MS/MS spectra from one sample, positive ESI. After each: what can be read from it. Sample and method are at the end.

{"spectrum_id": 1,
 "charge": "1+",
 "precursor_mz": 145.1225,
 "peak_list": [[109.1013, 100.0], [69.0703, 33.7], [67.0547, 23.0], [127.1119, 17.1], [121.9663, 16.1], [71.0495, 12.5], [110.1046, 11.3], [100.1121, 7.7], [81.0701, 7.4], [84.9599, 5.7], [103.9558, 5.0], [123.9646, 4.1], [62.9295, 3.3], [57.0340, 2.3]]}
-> Losses from the precursor: H2O to 127.1119, 2 H2O to 109.1013. C8H17O2+; most likely C8H16O2 as [M+H]+. No structure assigned. Retention time: 2.4 min.

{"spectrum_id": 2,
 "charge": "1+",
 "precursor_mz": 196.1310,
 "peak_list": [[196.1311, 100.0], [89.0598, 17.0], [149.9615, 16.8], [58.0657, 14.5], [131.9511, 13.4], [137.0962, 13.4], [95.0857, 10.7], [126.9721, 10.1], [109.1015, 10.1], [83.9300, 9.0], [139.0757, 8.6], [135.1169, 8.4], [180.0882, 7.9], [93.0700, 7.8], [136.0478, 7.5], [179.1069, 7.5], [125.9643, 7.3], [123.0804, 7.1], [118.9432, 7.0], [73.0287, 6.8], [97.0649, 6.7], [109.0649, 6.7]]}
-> Composition C9H19NNaO2+; not identified further. Another ion of the same compound would help confirm this. Retention time: 2.4 min.

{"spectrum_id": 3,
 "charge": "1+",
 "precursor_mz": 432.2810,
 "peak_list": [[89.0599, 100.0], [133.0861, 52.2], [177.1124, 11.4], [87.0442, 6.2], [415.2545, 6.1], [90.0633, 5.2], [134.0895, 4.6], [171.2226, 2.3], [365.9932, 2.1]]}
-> Likely Nonaethylene glycol, OCCOCCOCCOCCOCCOCCOCCOCCOCCO (C18H38O10, [M+NH4]+). Class: Organooxygen compounds. Retention time: 2.4 min.
Ranked candidates for C18H38O10 [M+NH4]+: Nonaethylene glycol, OCCOCCOCCOCCOCCOCCOCCOCCOCCO (87%) | something else (13%)

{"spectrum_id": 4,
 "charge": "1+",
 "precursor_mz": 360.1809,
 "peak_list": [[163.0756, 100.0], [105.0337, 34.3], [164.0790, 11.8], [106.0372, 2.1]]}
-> [M+NH4]+ of C20H22O5; best candidate, uncertain: Di(propylene glycol) dibenzoate, CC(COCC(C)OC(=O)c1ccccc1)OC(=O)c1ccccc1. Class: Benzene and substituted derivatives. Retention time: 2.3 min.
Ranked candidates for C20H22O5 [M+NH4]+: Di(propylene glycol) dibenzoate, CC(COCC(C)OC(=O)c1ccccc1)OC(=O)c1ccccc1 (63%) | 2-(2-benzoyloxypropoxy)propyl benzoate, CC(COC(=O)c1ccccc1)OCC(C)OC(=O)c1ccccc1 (14%) | 2-(1-benzoyloxypropan-2-yloxy)propyl benzoate, CC(COC(=O)c1ccccc1)OC(C)COC(=O)c1ccccc1 (6%) | 3-(3-benzoyloxypropoxy)propyl benzoate, O=C(OCCCOCCCOC(=O)c1ccccc1)c1ccccc1 (4%) | something else (13%)

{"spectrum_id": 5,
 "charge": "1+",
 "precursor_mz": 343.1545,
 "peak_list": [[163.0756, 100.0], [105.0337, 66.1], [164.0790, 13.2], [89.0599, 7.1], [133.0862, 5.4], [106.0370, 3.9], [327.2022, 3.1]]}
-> [M+H]+ of C20H22O5; best candidate, uncertain: Di(propylene glycol) dibenzoate, CC(COCC(C)OC(=O)c1ccccc1)OC(=O)c1ccccc1. Class: Benzene and substituted derivatives. Retention time: 2.2 min.
Ranked candidates for C20H22O5 [M+H]+: Di(propylene glycol) dibenzoate, CC(COCC(C)OC(=O)c1ccccc1)OC(=O)c1ccccc1 (61%) | 2-(2-benzoyloxypropoxy)propyl benzoate, CC(COC(=O)c1ccccc1)OCC(C)OC(=O)c1ccccc1 (11%) | 3-(3-benzoyloxypropoxy)propyl benzoate, O=C(OCCCOCCCOC(=O)c1ccccc1)c1ccccc1 (10%) | 2-(1-benzoyloxypropan-2-yloxy)propyl benzoate, CC(COC(=O)c1ccccc1)OC(C)COC(=O)c1ccccc1 (9%) | something else (9%)

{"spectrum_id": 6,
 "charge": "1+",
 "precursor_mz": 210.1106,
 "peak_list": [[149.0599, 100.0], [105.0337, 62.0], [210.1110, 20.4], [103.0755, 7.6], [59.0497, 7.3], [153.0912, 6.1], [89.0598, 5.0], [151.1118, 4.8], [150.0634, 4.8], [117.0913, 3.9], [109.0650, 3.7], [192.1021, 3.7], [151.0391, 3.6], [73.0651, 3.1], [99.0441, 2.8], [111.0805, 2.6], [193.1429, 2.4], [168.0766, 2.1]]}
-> Composition C9H17NNaO3+; not identified further. Another ion of the same compound would help confirm this. Some main peaks are unassigned, so the spectrum may be mixed. Retention time: 2.4 min.

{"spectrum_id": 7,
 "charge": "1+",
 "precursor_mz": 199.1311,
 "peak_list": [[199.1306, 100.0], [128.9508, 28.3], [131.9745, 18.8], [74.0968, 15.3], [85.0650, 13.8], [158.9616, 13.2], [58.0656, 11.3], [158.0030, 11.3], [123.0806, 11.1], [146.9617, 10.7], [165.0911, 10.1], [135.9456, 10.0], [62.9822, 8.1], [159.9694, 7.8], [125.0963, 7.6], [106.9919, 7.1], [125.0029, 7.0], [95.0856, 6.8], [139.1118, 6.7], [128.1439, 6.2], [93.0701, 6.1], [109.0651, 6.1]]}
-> Small ions: 125.0963 C8H13O+, 123.0806 C8H11O+, 95.0856 C7H11+, 85.0650 C5H9O+, 74.0968 C4H12N+. Retention time: 2.5 min.

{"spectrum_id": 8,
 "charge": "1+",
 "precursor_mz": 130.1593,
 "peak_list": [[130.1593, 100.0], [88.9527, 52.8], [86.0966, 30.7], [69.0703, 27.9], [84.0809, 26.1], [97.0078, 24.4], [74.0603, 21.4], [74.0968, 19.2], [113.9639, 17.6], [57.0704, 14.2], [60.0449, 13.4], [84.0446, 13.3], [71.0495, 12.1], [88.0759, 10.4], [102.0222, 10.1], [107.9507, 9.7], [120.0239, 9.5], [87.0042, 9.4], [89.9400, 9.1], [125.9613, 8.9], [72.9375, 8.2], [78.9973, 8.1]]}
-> Losses from the precursor: C4H8 to 74.0968. Tentative composition C8H20N+. A better scan would help confirm this. Retention time: 2.2 min.

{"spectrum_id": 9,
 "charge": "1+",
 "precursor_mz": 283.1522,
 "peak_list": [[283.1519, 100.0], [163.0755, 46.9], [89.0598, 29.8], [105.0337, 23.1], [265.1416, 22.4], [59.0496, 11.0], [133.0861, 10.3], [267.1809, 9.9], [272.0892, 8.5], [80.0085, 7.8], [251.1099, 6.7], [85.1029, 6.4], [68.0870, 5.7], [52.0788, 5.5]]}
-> Losses from the precursor: H2O to 265.1416. Tentative composition C13H24NaO5+. This spectrum alone may not be enough to confirm it. Retention time: 2.3 min.

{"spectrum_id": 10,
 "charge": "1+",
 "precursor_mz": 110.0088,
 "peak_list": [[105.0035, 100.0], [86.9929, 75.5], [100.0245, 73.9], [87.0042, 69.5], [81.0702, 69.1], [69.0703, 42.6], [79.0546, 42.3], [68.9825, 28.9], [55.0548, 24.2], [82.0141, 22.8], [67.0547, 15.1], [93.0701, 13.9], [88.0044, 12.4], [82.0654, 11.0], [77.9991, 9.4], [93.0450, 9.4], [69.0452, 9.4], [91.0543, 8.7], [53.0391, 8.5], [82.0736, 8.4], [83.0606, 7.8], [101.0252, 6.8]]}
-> Probably not a sample metabolite as such: magnesium adduct ion, MgC3H4NO2+. Retention time: 2.3 min.

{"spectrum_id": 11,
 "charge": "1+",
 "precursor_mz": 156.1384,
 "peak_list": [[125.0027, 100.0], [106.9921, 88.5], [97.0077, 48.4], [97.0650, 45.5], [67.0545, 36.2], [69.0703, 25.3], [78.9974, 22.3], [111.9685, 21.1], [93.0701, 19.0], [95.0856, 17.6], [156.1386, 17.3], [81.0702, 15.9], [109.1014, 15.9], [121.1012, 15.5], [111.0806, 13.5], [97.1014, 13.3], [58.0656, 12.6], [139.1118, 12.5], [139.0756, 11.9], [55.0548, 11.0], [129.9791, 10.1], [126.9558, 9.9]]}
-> Losses from the precursor: NH3 to 139.1118, H2O + NH3 to 121.1012, C2H7N to 111.0806, C3H9N to 97.0650. Composition C9H18NO+; not identified further. Retention time: 2.4 min.

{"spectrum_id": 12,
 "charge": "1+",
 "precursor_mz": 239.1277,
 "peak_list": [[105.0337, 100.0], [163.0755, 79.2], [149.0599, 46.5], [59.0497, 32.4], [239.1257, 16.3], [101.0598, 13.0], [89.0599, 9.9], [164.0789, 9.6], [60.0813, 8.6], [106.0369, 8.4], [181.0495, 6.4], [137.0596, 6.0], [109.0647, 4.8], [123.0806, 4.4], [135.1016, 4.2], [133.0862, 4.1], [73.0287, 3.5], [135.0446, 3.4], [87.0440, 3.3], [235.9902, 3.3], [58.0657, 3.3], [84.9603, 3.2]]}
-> C13H19O4+; most likely C13H18O4 as [M+H]+. No structure assigned. Retention time: 2.4 min.

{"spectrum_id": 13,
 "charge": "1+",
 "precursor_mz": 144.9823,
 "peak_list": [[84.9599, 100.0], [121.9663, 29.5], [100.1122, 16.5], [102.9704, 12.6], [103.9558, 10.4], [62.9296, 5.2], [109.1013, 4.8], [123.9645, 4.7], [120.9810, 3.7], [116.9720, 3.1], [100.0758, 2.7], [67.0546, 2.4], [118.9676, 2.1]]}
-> Likely inorganic or metal-containing ion. Retention time: 2.5 min.

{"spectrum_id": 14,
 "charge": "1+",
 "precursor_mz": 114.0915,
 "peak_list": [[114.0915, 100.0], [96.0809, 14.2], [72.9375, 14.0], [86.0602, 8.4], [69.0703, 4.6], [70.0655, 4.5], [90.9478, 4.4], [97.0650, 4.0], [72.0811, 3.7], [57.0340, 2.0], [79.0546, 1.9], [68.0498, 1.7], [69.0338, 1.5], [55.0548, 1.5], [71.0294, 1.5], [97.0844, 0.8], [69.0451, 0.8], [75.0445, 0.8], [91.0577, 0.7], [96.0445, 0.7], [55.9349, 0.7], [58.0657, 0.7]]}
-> Losses from the precursor: NH3 to 97.0650, H2O to 96.0809, C2H4 to 86.0602, CH3NO to 69.0703. C6H12NO+; most likely C6H11NO as [M+H]+. No structure assigned. Retention time: 2.3 min.
Ranked candidates for C6H11NO [M+H]+: Caprolactam, OC1=NCCCCC1 (25%) | 3-iminohexan-2-one, CCCC(=N)C(C)=O (5%) | something else (70%)

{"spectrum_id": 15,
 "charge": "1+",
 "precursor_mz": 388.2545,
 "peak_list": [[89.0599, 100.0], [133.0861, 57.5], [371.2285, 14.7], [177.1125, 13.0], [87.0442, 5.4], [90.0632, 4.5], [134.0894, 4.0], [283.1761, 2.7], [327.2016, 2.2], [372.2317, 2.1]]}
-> Losses from the precursor: NH3 to 371.2285. Likely Octaethylene glycol, OCCOCCOCCOCCOCCOCCOCCOCCO (C16H34O9, [M+NH4]+). Class: Organooxygen compounds. Retention time: 2.3 min.
Ranked candidates for C16H34O9 [M+NH4]+: Octaethylene glycol, OCCOCCOCCOCCOCCOCCOCCOCCO (90%) | something else (10%)

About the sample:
MS platform: Q Exactive
Study design: Pregnant mouse dams were given ampicillin or PBS either before delivery (antepartum) or after birth (postpartum). Fecal and serum samples from dams and infants were profiled by untargeted LC-MS/MS over time to see how maternal antibiotics change the metabolome.
Run type: blank
Method: C18 positive mode DDA Q Exactive
Data set: Maternal Infant Mouse Antibiotics
